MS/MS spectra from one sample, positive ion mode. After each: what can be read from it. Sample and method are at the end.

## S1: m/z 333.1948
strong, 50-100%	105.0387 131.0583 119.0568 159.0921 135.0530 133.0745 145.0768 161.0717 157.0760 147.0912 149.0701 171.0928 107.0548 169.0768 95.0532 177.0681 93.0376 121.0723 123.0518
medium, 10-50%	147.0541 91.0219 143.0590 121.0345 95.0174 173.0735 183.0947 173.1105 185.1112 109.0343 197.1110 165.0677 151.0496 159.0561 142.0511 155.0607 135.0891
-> Small ions: 155.0607 C10H7N2+. Formula: undetermined. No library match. RT 0.8 min.

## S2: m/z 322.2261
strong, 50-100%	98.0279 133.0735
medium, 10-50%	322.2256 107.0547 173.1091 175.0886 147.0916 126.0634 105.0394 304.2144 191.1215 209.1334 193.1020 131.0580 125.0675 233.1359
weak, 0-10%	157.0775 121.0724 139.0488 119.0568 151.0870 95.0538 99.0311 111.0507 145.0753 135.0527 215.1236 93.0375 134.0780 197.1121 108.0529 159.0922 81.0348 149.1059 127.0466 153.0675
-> Mass differences fit H2O to 304.2144. Tentative formulas, best first: C14H33N3O3P+ 0.65. Top candidate: [M+H]+ of C14H32N3O3P. Under C14H33N3O3P+: fragments: 153.0675 C5H14O3P+, 145.0753 C9H9N2+. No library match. RT 0.6 min.

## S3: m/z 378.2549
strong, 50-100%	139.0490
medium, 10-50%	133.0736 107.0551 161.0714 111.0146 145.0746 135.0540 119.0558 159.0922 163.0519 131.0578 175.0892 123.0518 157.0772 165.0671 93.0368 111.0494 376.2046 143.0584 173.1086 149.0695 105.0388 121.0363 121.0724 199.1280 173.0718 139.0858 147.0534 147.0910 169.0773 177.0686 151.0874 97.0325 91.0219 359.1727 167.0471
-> Formula: undetermined. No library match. RT 0.9 min.

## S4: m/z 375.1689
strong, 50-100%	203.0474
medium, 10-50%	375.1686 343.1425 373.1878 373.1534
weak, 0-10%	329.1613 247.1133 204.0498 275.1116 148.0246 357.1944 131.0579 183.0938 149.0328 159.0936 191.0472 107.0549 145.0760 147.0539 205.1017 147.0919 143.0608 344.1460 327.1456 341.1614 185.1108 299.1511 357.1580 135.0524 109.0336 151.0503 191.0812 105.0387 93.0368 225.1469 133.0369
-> Mass differences fit CH4O to 343.1425. Tentative formulas, best first: C16H28N2O6P+ 0.66; C21H24N2NaO3+ 0.17. Top candidate: [M+H]+ of C16H27N2O6P. Under C16H28N2O6P+: fragment formulas: 343.1425 C15H24N2O5P+, 329.1613 C15H26N2O4P+, 203.0474 C8H12O4P+. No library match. RT 1.3 min.

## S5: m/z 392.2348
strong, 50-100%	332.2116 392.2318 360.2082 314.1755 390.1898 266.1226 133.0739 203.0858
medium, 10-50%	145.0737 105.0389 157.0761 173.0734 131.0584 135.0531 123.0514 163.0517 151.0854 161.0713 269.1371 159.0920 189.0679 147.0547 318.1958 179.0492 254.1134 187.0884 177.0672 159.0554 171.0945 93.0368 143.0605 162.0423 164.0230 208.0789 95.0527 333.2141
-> Mass differences fit CH4O to 360.2082. Formula: undetermined. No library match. RT 1.0 min.

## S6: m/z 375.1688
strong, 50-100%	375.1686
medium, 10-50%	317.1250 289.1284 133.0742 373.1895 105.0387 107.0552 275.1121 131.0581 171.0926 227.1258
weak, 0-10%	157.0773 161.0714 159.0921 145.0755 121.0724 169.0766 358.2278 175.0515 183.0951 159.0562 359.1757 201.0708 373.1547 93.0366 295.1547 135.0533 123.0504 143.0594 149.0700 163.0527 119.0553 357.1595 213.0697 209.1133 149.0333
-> Small ions: 169.0766 C11H9N2+, 145.0755 C9H9N2+. Formula: undetermined. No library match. RT 0.7 min.

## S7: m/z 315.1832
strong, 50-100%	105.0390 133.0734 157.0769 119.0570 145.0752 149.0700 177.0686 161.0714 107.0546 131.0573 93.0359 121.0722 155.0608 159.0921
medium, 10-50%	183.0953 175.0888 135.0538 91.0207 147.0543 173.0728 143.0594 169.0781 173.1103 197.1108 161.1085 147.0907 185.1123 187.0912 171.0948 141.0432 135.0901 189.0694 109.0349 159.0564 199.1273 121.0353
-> Small ions: 155.0608 C10H7N2+. Formula: undetermined. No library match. RT 1.0 min.

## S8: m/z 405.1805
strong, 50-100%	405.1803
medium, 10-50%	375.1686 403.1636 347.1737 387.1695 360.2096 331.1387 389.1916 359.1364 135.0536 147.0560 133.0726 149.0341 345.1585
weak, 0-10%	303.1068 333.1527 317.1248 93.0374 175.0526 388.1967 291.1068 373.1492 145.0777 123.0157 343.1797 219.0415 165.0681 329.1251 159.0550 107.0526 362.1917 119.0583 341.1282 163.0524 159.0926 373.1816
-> Ion formula probably C24H25N2O4+. A better scan would help confirm this. RT 0.6 min.

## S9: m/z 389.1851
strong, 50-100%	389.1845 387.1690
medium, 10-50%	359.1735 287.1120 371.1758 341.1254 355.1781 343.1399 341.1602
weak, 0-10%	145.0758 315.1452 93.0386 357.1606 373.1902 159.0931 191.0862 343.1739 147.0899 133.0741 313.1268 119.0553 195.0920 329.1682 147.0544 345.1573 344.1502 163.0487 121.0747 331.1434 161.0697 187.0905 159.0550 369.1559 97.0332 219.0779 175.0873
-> Mass differences fit CH2O to 359.1735. Small ions: 145.0758 C9H9N2+. Formula: undetermined. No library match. RT 1.5 min.

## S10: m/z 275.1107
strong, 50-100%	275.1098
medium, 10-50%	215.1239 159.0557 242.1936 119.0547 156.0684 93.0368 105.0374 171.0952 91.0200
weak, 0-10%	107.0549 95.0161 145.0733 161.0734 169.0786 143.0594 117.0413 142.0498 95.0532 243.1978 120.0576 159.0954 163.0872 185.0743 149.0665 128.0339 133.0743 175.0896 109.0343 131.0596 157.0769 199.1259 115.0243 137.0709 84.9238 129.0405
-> Small ions: 142.0498 C6H8NO3+, 137.0709 C7H9N2O+, 128.0339 C5H6NO3+. Formula: undetermined. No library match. RT 0.7 min.

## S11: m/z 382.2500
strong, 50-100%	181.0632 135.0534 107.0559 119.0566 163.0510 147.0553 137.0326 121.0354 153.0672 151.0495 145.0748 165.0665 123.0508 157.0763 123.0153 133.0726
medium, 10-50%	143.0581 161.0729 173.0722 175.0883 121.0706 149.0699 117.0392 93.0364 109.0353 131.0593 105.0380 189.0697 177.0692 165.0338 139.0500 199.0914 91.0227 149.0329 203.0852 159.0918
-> Small ions: 139.0500 C6H7N2O2+. Formula: undetermined. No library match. RT 1.5 min.

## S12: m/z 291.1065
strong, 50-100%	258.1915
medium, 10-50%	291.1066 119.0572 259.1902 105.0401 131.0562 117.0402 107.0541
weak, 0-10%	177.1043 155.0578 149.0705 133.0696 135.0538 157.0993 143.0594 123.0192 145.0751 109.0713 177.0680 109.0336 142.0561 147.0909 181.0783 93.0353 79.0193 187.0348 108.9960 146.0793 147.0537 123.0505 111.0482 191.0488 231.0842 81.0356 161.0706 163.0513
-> Small ions: 123.0192 C5H3N2O2+. Formula: undetermined. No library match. RT 0.5 min.

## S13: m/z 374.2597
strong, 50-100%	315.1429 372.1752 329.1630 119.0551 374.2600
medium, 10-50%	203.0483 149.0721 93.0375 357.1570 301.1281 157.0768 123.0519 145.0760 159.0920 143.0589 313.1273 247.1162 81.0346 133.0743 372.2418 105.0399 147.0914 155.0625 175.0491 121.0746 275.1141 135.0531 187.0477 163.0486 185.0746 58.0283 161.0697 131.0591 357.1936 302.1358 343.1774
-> Small ions: 145.0760 C9H9N2+, 58.0283 C2H4NO+. Formula: undetermined. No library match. RT 1.4 min.

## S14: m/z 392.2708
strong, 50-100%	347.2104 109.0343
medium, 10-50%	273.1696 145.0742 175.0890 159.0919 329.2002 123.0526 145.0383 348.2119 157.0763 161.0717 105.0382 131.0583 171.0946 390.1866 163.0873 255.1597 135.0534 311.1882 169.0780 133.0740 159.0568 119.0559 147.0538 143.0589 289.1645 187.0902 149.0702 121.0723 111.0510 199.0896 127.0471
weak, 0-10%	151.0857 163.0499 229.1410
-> Formula: undetermined. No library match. RT 1.3 min.

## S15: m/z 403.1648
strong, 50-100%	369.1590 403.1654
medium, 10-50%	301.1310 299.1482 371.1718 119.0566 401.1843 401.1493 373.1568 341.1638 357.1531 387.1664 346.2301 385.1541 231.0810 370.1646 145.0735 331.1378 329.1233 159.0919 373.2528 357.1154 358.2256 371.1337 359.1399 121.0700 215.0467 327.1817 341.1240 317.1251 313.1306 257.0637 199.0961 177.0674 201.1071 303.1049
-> Mass differences fit H2O to 385.1541. Formula: undetermined. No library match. RT 1.3 min.

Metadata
Source: Sarcophyton glaucum
Instrument: maXis
Method: C18 reverse phase, ESI positive, maXis
Setting: Short Drop-Off
Strain: S. glaucum clade D
Extract: dichloromethane-methanol (1:1)
Material: soft coral crude extract
Latitude and longitude as deposited: 7.27 N, 134.53 E
Project: Sarcophyton coral samples from Palau
Repository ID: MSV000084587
